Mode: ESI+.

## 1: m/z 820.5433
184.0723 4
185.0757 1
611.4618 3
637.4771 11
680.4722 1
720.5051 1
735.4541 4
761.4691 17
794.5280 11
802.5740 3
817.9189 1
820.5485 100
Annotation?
Likely formula C44H80NO9P ([M+Na]+, ion C44H80NNaO9P+). Retention time: 4.7 min.
Annotated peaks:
m/z 820.5485 C44H80NNaO9P+ precursor
m/z 761.4691 C41H71NaO9P+ loss of C3H9N
m/z 735.4541 C39H69NaO9P+ loss of C5H11N

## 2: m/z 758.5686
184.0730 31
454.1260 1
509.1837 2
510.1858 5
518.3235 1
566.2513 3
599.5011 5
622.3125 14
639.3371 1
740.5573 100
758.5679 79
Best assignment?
Likely the lipid PC 34:2 (C42H80NO8P, [M+H]+). A better scan would help confirm this. Retention time: 4.8 min.
Annotated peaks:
m/z 758.5679 C42H81NO8P+ precursor
m/z 740.5573 C42H79NO7P+ loss of H2O
m/z 599.5011 C39H67O4+
m/z 184.0730 C5H15NO4P+

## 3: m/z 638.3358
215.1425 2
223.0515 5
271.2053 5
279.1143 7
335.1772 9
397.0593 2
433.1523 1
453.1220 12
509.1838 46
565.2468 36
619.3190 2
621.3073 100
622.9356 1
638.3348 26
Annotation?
Tentative composition C33H54NO7P2+. Retention time: 4.9 min.
Annotated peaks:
m/z 638.3348 C33H54NO7P2+ precursor
m/z 621.3073 C33H51O7P2+ loss of NH3
m/z 565.2468 C29H43O7P2+ loss of C4H11N
m/z 509.1838 C25H35O7P2+
m/z 453.1220 C21H27O7P2+
m/z 279.1143 C15H20O3P+
m/z 271.2053 C19H27O+
m/z 223.0515 C11H12O3P+
Possible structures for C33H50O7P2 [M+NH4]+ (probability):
CC(C)(C)c1ccc(OP2OCC3(CO2)COP(=O)(Oc2ccc(C(C)(C)C)cc2C(C)(C)C)OC3)c(C(C)(C)C)c1, p=0.39
something else, p=0.61

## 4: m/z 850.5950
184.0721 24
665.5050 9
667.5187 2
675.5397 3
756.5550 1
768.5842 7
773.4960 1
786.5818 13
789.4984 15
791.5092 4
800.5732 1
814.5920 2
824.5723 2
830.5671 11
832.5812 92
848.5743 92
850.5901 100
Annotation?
Neutral losses: H2O to 832.5812, CH2O2 + H2O to 786.5818. Retention time: 5.2 min.

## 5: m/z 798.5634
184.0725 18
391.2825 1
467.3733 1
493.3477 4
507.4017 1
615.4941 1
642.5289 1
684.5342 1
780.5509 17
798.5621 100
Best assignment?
Likely formula C44H80NO9P ([M+H]+, ion C44H81NO9P+). Retention time: 5.2 min.
Annotated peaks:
m/z 798.5621 C44H81NO9P+ precursor
m/z 780.5509 C44H79NO8P+ loss of H2O
m/z 684.5342 C39H75NO6P+
m/z 507.4017 C31H55O5+
m/z 391.2825 C24H39O4+
m/z 184.0725 C5H15NO4P+

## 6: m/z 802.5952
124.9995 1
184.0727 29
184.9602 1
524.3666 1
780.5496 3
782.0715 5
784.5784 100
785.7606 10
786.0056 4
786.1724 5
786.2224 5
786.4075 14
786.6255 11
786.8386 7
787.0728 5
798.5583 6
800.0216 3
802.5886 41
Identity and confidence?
A weak lead: PC 36:2;O, C44H84NO9P, [M+H]+. A better scan would help confirm this. Retention time: 5.2 min.
Annotated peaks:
m/z 802.5886 C44H85NO9P+ precursor
m/z 784.5784 C44H83NO8P+ loss of H2O
m/z 184.0727 C5H15NO4P+

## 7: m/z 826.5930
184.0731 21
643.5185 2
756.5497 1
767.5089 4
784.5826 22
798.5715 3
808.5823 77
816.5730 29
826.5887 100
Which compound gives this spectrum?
A weak lead: PC 38:4;O, C46H84NO9P, [M+H]+. Another ion of the same compound would help confirm this. Retention time: 5.2 min.
Annotated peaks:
m/z 826.5887 C46H85NO9P+ precursor
m/z 808.5823 C46H83NO8P+ loss of H2O
m/z 784.5826 C44H83NO8P+ loss of C2H2O
m/z 184.0731 C5H15NO4P+

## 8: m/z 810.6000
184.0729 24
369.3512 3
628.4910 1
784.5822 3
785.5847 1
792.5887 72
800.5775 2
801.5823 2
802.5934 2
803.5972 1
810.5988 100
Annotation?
Tentative composition C46H85NO8P+. Likely class: Glycerophospholipids. Retention time: 5.3 min.
Annotated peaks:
m/z 810.5988 C46H85NO8P+ precursor
m/z 792.5887 C46H83NO7P+ loss of H2O
m/z 184.0729 C5H15NO4P+

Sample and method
Species: Homo sapiens
This injection: material: plasma
Project: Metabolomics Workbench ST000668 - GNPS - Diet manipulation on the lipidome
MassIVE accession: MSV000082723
